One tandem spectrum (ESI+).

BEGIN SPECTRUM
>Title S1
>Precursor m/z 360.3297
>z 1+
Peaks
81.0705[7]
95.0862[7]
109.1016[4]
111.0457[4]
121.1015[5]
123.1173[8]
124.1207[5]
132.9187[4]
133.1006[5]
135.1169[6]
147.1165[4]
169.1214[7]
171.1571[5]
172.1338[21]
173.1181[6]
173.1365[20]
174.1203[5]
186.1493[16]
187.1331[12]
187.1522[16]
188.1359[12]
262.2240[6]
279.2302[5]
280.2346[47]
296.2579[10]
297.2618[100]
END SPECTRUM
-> By mass alone: 135.1169 C10H15+, 123.1173 C9H15+, 95.0862 C7H11+, 81.0705 C6H9+. RT 329 s.

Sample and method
Organism: Mus musculus
MS platform: Q Exactive
Sample: time: day 61; treatment: normal diet (control); material: feces; extract: methanol-water (4:1); health: healthy; method: C18 reverse phase, ESI positive, Q Exactive, microflow
Title: 09182020 Mouse diet study microflow
Keywords: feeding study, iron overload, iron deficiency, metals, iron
